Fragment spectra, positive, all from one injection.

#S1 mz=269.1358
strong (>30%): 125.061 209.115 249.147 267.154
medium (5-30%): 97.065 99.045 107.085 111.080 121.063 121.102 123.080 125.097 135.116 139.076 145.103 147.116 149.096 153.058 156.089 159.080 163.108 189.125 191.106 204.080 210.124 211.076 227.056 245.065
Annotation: Best ion formula, uncertain: C14H21O5+. A better scan would help confirm this. Some main peaks are unassigned, so the spectrum may be mixed. tR 218 s.

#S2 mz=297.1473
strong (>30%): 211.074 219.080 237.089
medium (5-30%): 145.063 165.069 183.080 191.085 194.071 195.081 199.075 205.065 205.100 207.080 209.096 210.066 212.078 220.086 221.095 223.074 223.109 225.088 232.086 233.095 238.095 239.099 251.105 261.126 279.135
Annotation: Ion C19H21O3+, likely [M+H]+ of C19H20O3; structure open. Confidence 0.84. tR 219 s.
Peak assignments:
  279.135 C19H19O2+ (loss of H2O)
  261.126 C19H17O+ (loss of 2 H2O)
  251.105 C17H15O2+ (loss of C2H6O)
  237.089 C16H13O2+ (loss of C3H8O)
  233.095 C17H13O+ (loss of C2H8O2)
  223.074 C15H11O2+ (loss of C4H10O)
  221.095 C16H13O+ (loss of C3H8O2)
  219.080 C16H11O+ (loss of C3H10O2)
  211.074 C14H11O2+ (loss of C5H10O)
  209.096 C15H13O+ (loss of C4H8O2)
  207.080 C15H11O+ (loss of C4H10O2)
  205.100 C16H13+ (loss of C3H8O3)
  199.075 C13H11O2+ (loss of C6H10O)
  195.081 C14H11O+
  191.085 C15H11+
  183.080 C13H11O+
  165.069 C13H9+

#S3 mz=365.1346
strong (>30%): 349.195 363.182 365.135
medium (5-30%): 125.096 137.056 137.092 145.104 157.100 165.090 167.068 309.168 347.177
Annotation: Best ion formula, uncertain: C20H22NaO5+. Another ion of the same compound would help confirm this. tR 219 s.

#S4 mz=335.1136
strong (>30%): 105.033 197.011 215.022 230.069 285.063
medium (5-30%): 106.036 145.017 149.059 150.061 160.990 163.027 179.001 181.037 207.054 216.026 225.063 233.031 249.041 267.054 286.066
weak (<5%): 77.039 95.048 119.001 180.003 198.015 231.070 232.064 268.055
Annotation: Reads as metal adduct ion. Confidence 0.52. tR 224 s.

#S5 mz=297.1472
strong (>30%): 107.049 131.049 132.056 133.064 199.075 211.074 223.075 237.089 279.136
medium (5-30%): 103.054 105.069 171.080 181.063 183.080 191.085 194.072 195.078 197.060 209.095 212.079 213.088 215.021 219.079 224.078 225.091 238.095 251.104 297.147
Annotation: Ion C19H21O3+, likely [M+H]+ of C19H20O3; structure open. Confidence 0.84. tR 225 s.
Peak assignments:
  297.147 C19H21O3+ (precursor)
  279.136 C19H19O2+ (loss of H2O)
  251.104 C17H15O2+ (loss of C2H6O)
  237.089 C16H13O2+ (loss of C3H8O)
  225.091 C15H13O2+ (loss of C4H8O)
  223.075 C15H11O2+ (loss of C4H10O)
  219.079 C16H11O+ (loss of C3H10O2)
  211.074 C14H11O2+ (loss of C5H10O)
  209.095 C15H13O+ (loss of C4H8O2)
  199.075 C13H11O2+ (loss of C6H10O)
  197.060 C13H9O2+
  191.085 C15H11+
  183.080 C13H11O+
  181.063 C13H9O+
  171.080 C12H11O+
  133.064 C9H9O+
  131.049 C9H7O+
  107.049 C7H7O+
  105.069 C8H9+
  103.054 C8H7+

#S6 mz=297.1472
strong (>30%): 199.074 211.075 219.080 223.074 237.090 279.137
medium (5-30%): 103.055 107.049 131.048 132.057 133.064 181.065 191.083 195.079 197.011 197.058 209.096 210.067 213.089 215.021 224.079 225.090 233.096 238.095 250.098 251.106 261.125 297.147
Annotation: Ion C19H21O3+, likely [M+H]+ of C19H20O3; structure open. Confidence 0.86. tR 227 s.
Peak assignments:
  297.147 C19H21O3+ (precursor)
  279.137 C19H19O2+ (loss of H2O)
  261.125 C19H17O+ (loss of 2 H2O)
  251.106 C17H15O2+ (loss of C2H6O)
  237.090 C16H13O2+ (loss of C3H8O)
  233.096 C17H13O+ (loss of C2H8O2)
  225.090 C15H13O2+ (loss of C4H8O)
  223.074 C15H11O2+ (loss of C4H10O)
  219.080 C16H11O+ (loss of C3H10O2)
  213.089 C14H13O2+ (loss of C5H8O)
  211.075 C14H11O2+ (loss of C5H10O)
  209.096 C15H13O+ (loss of C4H8O2)
  199.074 C13H11O2+ (loss of C6H10O)
  195.079 C14H11O+
  181.065 C13H9O+
  133.064 C9H9O+
  131.048 C9H7O+
  107.049 C7H7O+
  103.055 C8H7+

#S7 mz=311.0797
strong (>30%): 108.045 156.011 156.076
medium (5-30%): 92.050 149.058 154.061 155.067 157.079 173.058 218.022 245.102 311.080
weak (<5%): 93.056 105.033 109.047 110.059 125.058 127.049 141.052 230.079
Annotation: [M+H]+ of C12H14N4O4S, probably Sulfadimethoxine, COc1cc(NS(=O)(=O)c2ccc(N)cc2)nc(OC)n1. Class: Benzene and substituted derivatives. Confidence 0.79. tR 232 s.
Peak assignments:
  311.080 C12H15N4O4S+ (precursor)
  245.102 C12H13N4O2+ (loss of H2O2S)
  173.058 C6H9N2O4+
  156.076 C6H10N3O2+ from *Nc1cc(OC)nc(OC)n1
  156.011 C6H6NO2S+ from *S(=O)(=O)c1ccc(N)cc1
  154.061 C6H8N3O2+ from *Nc1cc(OC)nc(OC)n1
  108.045 C6H6NO+
  92.050 C6H6N+ from *c1ccc(N)cc1
Candidates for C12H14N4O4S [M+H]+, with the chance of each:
  Sulfadimethoxine, COc1cc(NS(=O)(=O)c2ccc(N)cc2)nc(OC)n1 (0.79)
  sulphamoprine, COc1cc(OC)nc(NS(=O)(=O)c2ccc(N)cc2)n1 (0.09)
  Sulfadoxine, COc1ncnc(NS(=O)(=O)c2ccc(N)cc2)c1OC (0.05)
  not listed (0.07)

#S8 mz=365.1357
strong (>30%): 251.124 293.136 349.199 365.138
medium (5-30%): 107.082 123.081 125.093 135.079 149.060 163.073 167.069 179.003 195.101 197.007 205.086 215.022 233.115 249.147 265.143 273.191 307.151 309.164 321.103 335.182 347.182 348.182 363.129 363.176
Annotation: Best ion formula, uncertain: C20H22NaO5+. A better scan would help confirm this. tR 234 s.

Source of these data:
Source: Homo sapiens
Acquired on: maXis
Preparation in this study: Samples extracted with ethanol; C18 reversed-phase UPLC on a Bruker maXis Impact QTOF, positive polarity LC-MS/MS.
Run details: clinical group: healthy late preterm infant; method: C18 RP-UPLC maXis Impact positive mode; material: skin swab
